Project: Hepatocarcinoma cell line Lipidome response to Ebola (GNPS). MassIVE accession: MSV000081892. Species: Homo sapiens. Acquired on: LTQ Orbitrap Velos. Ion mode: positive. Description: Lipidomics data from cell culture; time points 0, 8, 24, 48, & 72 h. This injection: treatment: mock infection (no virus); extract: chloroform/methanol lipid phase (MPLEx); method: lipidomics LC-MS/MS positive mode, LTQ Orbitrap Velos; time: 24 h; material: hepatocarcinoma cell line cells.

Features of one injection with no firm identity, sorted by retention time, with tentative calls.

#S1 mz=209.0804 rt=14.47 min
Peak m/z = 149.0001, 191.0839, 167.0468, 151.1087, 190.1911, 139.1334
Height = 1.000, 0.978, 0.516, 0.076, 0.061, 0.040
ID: Tentative composition C11H13O4+. This scan alone may not settle the call. Some main peaks are unassigned, so the spectrum may be mixed.

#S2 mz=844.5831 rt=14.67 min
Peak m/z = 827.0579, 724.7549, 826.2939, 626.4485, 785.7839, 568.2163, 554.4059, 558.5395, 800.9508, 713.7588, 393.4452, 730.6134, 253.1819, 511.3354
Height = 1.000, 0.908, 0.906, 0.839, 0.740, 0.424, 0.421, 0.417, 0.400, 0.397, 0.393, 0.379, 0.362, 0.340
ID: Tentative composition C49H83NO8P+.

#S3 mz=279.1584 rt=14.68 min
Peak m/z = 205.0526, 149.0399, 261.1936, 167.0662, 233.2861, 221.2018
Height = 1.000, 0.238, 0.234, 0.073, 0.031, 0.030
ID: Tentative composition C16H23O4+. This scan alone may not settle the call. Some main peaks are unassigned, so the spectrum may be mixed.

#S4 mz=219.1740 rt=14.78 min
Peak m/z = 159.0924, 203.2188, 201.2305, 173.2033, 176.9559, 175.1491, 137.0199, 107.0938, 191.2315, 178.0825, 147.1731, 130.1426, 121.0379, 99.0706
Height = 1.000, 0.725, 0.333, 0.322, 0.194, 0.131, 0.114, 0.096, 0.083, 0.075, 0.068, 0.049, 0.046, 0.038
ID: Tentative composition C15H23O+. This scan alone may not settle the call. Some main peaks are unassigned, so the spectrum may be mixed.

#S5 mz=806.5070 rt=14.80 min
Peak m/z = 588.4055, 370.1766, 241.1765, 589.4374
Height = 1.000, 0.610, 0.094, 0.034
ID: Ion C48H69N3NaO6+, likely [M+Na]+ of C48H69N3O6; structure open. This scan alone may not settle the call. Estimated probability 0.75.
Chance of each structure for C48H69N3O6 [M+Na]+: 0.30 Irganox 3114, CC(C)(C)c1cc(Cn2c(=O)n(Cc3cc(C(C)(C)C)c(O)c(C(C)(C)C)c3)c(=O)n(Cc3cc(C(C)(C)C)c(O)c(C(C)(C)C)c3)c2=O)cc(C(C)(C)C)c1O; 0.70 something else
Assigned peaks: 588.4055 C38H54NO4+

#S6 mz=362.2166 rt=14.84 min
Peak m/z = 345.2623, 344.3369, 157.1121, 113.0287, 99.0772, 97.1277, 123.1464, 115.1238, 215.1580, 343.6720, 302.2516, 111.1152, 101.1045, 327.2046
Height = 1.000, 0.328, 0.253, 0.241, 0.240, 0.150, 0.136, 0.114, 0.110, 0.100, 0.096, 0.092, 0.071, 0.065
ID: Composition C17H32NO7+; not identified further. This scan alone may not settle the call. Some main peaks are unassigned, so the spectrum may be mixed.

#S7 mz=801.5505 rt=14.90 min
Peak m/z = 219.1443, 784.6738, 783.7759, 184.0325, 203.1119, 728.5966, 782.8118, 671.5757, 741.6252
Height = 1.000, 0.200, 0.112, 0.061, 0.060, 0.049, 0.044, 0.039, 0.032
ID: Tentative composition C48H73N4O6+. Another ion of the same compound would help confirm this. Estimated probability 0.62.
Assigned peaks: 219.1443 C8H19N4O3+

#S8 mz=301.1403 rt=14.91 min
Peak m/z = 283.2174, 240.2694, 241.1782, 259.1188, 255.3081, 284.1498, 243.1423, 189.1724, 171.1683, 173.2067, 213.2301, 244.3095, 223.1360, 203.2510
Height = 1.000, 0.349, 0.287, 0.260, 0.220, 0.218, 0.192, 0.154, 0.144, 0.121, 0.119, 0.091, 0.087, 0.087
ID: Composition C16H22NaO4+; not identified further. Another ion of the same compound would help confirm this. Some main peaks are unassigned, so the spectrum may be mixed.

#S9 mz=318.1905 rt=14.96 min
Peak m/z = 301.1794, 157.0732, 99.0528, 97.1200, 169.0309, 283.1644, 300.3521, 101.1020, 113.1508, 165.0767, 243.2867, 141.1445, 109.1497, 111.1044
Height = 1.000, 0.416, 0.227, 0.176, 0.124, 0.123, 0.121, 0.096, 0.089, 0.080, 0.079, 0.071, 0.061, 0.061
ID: Composition C15H28NO6+; not identified further. This scan alone may not settle the call. Some main peaks are unassigned, so the spectrum may be mixed.

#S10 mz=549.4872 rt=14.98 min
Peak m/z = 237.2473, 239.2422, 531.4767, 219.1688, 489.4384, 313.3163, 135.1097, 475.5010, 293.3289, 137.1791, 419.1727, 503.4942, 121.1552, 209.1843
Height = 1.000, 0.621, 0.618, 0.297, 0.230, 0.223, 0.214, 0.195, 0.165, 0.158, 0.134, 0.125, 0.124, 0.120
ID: Tentative composition C35H65O4+. Some main peaks are unassigned, so the spectrum may be mixed.

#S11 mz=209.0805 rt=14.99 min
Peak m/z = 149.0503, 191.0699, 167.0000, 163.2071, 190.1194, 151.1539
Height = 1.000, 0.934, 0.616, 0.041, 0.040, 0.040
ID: Composition C11H13O4+; not identified further. This scan alone may not settle the call. Some main peaks are unassigned, so the spectrum may be mixed.

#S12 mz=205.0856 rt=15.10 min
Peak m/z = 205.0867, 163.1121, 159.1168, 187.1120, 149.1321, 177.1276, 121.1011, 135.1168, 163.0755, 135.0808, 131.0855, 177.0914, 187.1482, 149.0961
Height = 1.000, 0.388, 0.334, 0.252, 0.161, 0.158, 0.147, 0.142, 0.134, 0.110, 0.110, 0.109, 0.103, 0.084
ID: Tentative composition C12H13O3+. This scan alone may not settle the call.

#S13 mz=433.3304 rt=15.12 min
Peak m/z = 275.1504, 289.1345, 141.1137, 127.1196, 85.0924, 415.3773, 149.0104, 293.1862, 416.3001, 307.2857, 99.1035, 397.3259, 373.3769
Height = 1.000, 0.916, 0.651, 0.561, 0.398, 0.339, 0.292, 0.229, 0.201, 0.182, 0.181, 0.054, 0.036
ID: Tentative composition C27H45O4+. This scan alone may not settle the call. Some main peaks are unassigned, so the spectrum may be mixed.

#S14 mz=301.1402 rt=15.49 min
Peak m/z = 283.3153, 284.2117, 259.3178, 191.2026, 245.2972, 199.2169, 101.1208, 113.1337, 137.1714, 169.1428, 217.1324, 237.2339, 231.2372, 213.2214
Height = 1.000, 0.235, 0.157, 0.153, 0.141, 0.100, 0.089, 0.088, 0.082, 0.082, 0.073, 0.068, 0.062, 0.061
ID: Composition C16H22NaO4+; not identified further. Another ion of the same compound would help confirm this. Some main peaks are unassigned, so the spectrum may be mixed.

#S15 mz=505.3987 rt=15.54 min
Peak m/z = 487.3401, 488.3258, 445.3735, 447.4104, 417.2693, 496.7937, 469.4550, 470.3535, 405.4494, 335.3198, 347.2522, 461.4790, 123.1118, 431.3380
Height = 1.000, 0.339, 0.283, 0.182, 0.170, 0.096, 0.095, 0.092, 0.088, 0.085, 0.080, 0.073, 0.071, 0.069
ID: Tentative composition C30H53N2O4+. This scan alone may not settle the call. Some main peaks are unassigned, so the spectrum may be mixed.

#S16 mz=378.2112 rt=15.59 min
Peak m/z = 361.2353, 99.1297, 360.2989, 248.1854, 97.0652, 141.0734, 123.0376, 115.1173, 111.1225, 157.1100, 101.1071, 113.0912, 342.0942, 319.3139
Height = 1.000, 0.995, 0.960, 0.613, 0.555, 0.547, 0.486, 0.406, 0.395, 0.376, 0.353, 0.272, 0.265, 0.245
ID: Fragments with one fitting formula: 101.1071 C5H13N2+, 97.0652 C6H9O+.

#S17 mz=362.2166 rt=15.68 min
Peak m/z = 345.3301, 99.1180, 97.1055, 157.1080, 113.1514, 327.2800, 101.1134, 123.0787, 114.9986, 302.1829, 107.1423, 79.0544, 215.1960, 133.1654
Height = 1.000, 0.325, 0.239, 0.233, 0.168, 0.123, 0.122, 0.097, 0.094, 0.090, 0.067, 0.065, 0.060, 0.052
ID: Composition C17H32NO7+; not identified further. This scan alone may not settle the call. Some main peaks are unassigned, so the spectrum may be mixed.

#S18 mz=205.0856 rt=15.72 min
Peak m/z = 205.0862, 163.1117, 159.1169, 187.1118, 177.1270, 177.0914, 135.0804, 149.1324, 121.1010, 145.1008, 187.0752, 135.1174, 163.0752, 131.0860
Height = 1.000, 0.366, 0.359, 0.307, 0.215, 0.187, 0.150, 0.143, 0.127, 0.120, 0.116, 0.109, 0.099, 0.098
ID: Tentative composition C12H13O3+. This scan alone may not settle the call.

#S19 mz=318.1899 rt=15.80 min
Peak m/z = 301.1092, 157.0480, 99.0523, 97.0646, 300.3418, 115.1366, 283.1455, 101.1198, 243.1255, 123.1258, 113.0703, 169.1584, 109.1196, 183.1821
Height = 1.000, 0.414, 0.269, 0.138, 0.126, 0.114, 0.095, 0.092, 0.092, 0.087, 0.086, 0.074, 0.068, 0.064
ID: Composition C15H28NO6+; not identified further. This scan alone may not settle the call. Some main peaks are unassigned, so the spectrum may be mixed.

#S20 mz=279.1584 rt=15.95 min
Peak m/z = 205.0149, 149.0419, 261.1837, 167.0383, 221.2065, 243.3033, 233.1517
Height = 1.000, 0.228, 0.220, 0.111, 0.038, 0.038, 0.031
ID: Composition C16H23O4+; not identified further. This scan alone may not settle the call. Some main peaks are unassigned, so the spectrum may be mixed.

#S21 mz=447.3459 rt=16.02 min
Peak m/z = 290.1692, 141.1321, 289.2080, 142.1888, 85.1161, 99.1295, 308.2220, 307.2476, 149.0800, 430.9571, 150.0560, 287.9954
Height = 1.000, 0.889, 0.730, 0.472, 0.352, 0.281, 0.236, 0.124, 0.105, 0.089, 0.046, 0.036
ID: Tentative composition C28H47O4+. This scan alone may not settle the call. Some main peaks are unassigned, so the spectrum may be mixed.

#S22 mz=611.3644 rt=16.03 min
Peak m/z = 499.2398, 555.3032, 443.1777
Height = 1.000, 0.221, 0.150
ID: Tentative composition C40H52O3P+. Estimated probability 0.66.
Chance of each structure for C40H51O3P [M+H]+: 0.10 CC(C)(C)c1ccc(OP(Oc2ccc(-c3ccccc3)cc2)Oc2ccc(C(C)(C)C)cc2C(C)(C)C)c(C(C)(C)C)c1 (in silico); 0.90 something else
Assigned peaks: 443.1777 C28H28O3P+; 499.2398 C32H36O3P+; 555.3032 C36H44O3P+ (C4H8 lost)

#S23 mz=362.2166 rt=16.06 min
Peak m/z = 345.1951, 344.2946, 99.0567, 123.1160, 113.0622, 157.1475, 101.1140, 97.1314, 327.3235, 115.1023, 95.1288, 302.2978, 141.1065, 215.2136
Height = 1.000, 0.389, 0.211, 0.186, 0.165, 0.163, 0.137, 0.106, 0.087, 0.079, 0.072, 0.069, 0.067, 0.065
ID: Composition C17H32NO7+; not identified further. This scan alone may not settle the call.

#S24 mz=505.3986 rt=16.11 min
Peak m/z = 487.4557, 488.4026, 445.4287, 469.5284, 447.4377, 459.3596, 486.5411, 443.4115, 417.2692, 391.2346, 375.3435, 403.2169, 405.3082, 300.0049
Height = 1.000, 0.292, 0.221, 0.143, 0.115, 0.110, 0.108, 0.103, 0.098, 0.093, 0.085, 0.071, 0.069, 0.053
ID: Tentative composition C30H53N2O4+. This scan alone may not settle the call. Some main peaks are unassigned, so the spectrum may be mixed.

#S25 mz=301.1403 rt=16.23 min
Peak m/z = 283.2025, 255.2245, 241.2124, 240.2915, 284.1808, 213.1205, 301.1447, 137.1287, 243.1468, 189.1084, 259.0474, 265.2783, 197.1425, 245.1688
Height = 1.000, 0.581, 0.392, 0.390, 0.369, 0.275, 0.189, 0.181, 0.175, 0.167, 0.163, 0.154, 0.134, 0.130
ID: Composition C16H22NaO4+; not identified further. Another ion of the same compound would help confirm this. Some main peaks are unassigned, so the spectrum may be mixed.

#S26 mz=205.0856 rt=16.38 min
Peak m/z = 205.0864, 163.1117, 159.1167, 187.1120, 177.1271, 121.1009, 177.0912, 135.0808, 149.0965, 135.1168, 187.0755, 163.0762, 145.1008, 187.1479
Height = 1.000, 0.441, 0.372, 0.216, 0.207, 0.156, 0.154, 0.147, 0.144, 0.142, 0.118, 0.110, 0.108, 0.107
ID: Tentative composition C12H13O3+. May be an in-source fragment.

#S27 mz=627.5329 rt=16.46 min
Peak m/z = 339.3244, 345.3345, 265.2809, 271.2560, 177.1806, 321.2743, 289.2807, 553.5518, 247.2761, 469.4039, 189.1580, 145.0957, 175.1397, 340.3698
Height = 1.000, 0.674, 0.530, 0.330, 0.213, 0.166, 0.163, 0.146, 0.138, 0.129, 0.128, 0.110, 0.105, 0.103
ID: Tentative composition C41H71O4+.

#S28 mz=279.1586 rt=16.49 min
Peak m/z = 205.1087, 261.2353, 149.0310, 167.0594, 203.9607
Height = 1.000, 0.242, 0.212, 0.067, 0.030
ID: Composition C16H23O4+; not identified further. This scan alone may not settle the call. Some main peaks are unassigned, so the spectrum may be mixed.

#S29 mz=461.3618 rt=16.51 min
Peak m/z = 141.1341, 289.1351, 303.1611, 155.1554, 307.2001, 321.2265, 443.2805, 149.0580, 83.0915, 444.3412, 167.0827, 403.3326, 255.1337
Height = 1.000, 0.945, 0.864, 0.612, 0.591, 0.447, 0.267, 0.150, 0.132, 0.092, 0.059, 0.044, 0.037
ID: Composition C29H49O4+; not identified further. This scan alone may not settle the call. Some main peaks are unassigned, so the spectrum may be mixed.
